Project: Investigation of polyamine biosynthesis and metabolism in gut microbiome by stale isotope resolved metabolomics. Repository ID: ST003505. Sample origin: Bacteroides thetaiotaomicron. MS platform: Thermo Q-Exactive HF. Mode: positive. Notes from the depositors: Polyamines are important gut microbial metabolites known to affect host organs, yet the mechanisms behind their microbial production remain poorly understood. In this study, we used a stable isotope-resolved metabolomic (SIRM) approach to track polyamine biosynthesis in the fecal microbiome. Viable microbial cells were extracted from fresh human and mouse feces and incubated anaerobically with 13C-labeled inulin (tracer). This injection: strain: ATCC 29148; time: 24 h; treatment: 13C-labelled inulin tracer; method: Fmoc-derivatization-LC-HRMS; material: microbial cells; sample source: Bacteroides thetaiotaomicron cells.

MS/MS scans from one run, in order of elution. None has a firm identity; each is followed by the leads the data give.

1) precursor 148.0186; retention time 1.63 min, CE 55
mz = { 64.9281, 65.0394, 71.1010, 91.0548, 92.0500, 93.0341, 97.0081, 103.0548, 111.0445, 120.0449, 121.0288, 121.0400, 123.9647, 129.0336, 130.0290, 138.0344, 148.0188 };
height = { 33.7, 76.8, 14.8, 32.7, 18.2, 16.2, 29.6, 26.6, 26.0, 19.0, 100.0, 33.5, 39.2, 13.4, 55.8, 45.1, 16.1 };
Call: Formula: undetermined. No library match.

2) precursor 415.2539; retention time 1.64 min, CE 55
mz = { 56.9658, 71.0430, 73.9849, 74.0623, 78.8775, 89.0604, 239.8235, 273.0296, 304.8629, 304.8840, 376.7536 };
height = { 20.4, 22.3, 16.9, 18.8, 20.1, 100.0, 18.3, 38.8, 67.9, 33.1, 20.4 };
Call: [M+H]+ of C18H38O10, probably Nonaethylene glycol, OCCOCCOCCOCCOCCOCCOCCOCCOCCO. Some main peaks are unassigned, so the spectrum may be mixed.

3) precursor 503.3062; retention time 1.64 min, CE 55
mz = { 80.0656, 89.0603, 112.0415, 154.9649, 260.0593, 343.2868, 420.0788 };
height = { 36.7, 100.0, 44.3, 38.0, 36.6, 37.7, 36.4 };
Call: [M+H]+ of C22H46O12, probably undecaethylene glycol, OCCOCCOCCOCCOCCOCCOCCOCCOCCOCCOCCO. Some main peaks are unassigned, so the spectrum may be mixed.
